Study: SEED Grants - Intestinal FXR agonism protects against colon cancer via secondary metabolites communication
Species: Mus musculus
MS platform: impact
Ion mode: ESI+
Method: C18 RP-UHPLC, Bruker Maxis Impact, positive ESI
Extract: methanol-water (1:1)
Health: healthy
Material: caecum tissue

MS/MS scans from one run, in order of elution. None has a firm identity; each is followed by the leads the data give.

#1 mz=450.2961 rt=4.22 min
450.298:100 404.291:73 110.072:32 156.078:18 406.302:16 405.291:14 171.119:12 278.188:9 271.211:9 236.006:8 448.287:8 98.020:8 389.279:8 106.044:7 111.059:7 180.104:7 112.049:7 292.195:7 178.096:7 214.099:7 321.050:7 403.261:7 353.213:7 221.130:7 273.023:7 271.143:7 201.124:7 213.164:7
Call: Best ion formula, uncertain: C24H40N3O5+. Estimated probability 0.62.
Peak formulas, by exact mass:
  450.298: C24H40N3O5+ (precursor)
  404.291: C23H38N3O3+ (loss of CH2O2)
  389.279: C23H37N2O3+ (loss of CH3NO2)
  353.213: C23H29O3+ (loss of CH11N3O2)
  278.188: C17H26O3+•
  213.164: C16H21+
  201.124: C9H17N2O3+
  110.072: C5H8N3+

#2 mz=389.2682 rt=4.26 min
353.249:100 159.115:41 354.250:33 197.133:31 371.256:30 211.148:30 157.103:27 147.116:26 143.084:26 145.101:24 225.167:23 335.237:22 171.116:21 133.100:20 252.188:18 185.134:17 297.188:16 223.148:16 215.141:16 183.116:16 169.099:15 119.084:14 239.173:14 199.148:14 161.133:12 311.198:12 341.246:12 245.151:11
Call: The ion is C24H37O4+.

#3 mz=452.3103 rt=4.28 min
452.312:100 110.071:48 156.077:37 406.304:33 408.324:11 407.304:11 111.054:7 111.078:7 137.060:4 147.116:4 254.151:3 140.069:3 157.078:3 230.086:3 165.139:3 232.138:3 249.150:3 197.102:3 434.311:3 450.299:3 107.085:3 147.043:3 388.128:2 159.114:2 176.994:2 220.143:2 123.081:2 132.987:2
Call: Likely formula C24H41N3O5 ([M+H]+, ion C24H42N3O5+). Likely class: Carboxylic acids and derivatives. Estimated probability 0.89.
Peak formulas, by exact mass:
  452.312: C24H42N3O5+ (precursor)
  406.304: C23H40N3O3+ (loss of CH2O2)
  165.139: C10H17N2+
  156.077: C6H10N3O2+
  147.116: C11H15+
  147.043: C9H7O2+
  137.060: C8H9O2+
  132.987: C2HN2O5+
  123.081: C8H11O+
  111.054: C5H7N2O+
  110.071: C5H8N3+
  107.085: C8H11+
Structure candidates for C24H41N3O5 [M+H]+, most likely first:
  0.12 O=C(O)CCCCCCCCCCCCCCCCC(=O)NC(Cc1cnc[nH]1)C(=O)O (in silico)
  0.04 O=C(CCCCCCCC1OC1CCCCCCCCO)NC(Cc1cnc[nH]1)C(=O)O (in silico)
  0.84 not listed

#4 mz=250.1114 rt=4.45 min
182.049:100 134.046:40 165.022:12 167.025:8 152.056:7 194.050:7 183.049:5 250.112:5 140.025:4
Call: Best ion formula, uncertain: C11H16N5S+. A better scan would help confirm this. Estimated probability 0.70.
Peak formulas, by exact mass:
  250.112: C11H16N5S+ (precursor)
  182.049: C6H8N5S+ (loss of C5H8)
  165.022: C6H5N4S+ (loss of C5H11N)
  134.046: C5H4N5+
Structure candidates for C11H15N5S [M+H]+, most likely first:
  0.26 N-(3-methylbut-2-enyl)-2-methylsulfanyl-7H-purin-6-amine, CSc1nc(NCC=C(C)C)c2[nH]cnc2n1
  0.74 not listed

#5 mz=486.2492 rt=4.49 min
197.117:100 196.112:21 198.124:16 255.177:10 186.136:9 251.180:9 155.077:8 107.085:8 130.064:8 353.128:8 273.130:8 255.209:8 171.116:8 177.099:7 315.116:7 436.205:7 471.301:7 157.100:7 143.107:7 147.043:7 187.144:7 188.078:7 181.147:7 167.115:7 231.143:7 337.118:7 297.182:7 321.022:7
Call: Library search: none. Formula: undetermined. Low-mass fragments fit 171.116 C13H15+, 157.100 C12H13+, 143.107 C8H15O2+, 107.085 C8H11+.

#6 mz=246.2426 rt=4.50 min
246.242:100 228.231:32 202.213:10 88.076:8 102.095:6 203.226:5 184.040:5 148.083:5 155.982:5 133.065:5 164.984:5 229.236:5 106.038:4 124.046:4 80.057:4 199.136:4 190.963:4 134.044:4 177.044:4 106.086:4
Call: The ion is C14H32NO2+.

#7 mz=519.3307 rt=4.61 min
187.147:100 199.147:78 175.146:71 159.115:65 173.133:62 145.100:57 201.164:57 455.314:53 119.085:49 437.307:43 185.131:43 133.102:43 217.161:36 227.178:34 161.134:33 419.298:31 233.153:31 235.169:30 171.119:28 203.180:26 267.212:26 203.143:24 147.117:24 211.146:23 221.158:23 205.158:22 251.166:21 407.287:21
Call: Likely formula C30H46O7 ([M+H]+, ion C30H47O7+).

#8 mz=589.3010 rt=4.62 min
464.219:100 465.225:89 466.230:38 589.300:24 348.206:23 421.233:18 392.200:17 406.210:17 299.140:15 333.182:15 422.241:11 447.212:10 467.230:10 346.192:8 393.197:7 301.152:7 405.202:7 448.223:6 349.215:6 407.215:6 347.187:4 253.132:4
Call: Likely formula C33H40N4O6 ([M+H]+, ion C33H41N4O6+). Likely class: Tetrapyrroles and derivatives. Estimated probability 0.86.
Peak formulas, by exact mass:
  589.300: C33H41N4O6+ (precursor)
  448.223: C26H30N3O4+
  421.233: C22H33N2O6+
  406.210: C21H30N2O6+•
  405.202: C21H29N2O6+
  393.197: C27H25N2O+
  392.200: C28H26NO+
  349.215: C24H29O2+
  348.206: C22H26N3O+
  346.192: C22H24N3O+
  333.182: C21H23N3O+•
  299.140: C17H19N2O3+
Structure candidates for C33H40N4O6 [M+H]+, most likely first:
  0.13 CC=C1C(=CC2=NC(=Cc3[nH]c(CC4NC(=O)C(CC)=C4C)c(C)c3CCC(=O)O)C(CCC(=O)O)=C2C)NC(=O)C1C (in silico)
  0.87 not listed

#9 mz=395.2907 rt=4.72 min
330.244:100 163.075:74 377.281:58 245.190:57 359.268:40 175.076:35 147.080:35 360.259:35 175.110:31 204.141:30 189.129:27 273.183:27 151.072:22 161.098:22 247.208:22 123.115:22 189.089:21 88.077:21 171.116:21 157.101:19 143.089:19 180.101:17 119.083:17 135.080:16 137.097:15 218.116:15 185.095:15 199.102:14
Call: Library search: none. Tentative formulas, best first: C22H39N2O4+ (47% of fragment height). The first would be C22H38N2O4 as [M+H]+. Under C22H39N2O4+: fragment formulas: 377.281 C22H37N2O3+, 359.268 C22H35N2O2+, 330.244 C21H32NO2+, 245.190 C17H25O+, 185.095 C13H13O+, 171.116 C13H15+, 163.075 C10H11O2+, 157.101 C12H13+, 147.080 C10H11O+, 137.097 C9H13O+, 135.080 C9H11O+. Mass differences fit H2O to 377.281.

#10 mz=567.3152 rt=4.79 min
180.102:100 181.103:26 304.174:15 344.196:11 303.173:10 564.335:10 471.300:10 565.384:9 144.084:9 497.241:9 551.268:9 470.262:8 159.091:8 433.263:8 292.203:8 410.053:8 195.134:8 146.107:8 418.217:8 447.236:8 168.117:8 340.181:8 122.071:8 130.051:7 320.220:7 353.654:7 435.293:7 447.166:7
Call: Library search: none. Formula: undetermined. Low-mass fragments fit 159.091 C10H11N2+, 122.071 C6H8N3+.

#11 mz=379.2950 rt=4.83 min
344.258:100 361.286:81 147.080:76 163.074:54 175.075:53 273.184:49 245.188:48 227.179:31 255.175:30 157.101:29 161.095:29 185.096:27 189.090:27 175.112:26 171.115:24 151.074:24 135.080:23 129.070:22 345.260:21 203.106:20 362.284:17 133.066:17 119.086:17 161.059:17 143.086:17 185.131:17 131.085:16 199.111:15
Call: Best ion formula, uncertain: C22H39N2O3+. Estimated probability 0.54.
Peak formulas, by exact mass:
  361.286: C22H37N2O2+ (loss of H2O)
  344.258: C22H34NO2+ (loss of H2O + NH3)
  203.106: C13H15O2+
  199.111: C14H15O+
  185.131: C14H17+
  185.096: C13H13O+
  175.112: C12H15O+
  175.075: C11H11O2+
  161.095: C11H13O+
  161.059: C10H9O2+
  157.101: C12H13+
  147.080: C10H11O+
  143.086: C11H11+
  135.080: C9H11O+
  131.085: C10H11+
  129.070: C10H9+
  119.086: C9H11+

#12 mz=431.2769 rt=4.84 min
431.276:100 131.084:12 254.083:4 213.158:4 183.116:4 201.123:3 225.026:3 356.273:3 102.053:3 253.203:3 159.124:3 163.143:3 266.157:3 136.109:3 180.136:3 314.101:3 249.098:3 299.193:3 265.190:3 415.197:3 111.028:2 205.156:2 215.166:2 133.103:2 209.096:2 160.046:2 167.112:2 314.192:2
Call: Best ion formula, uncertain: C26H39O5+. A better scan would help confirm this.

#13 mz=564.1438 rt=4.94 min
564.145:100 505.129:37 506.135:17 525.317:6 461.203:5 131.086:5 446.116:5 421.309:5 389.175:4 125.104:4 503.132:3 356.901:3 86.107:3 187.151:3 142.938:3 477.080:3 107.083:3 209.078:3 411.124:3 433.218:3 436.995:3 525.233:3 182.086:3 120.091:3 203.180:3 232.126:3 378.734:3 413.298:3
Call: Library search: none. Formula: undetermined. Low-mass fragments fit 131.086 C10H11+.

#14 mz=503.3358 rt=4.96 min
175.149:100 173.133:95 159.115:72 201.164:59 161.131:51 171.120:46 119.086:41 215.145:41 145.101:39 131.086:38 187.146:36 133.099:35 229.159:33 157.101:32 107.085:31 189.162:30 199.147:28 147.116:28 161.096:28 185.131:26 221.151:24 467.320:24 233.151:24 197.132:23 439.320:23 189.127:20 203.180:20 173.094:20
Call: Likely formula C30H46O6 ([M+H]+, ion C30H47O6+).

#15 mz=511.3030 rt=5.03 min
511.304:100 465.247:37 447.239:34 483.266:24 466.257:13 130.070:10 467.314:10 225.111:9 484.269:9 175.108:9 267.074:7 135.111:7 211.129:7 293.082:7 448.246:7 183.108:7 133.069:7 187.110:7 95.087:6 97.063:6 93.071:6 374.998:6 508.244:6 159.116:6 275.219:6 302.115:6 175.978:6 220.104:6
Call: Best ion formula, uncertain: C29H44NaO6+. A better scan would help confirm this. Much of the strong signal is not assigned to this ion.
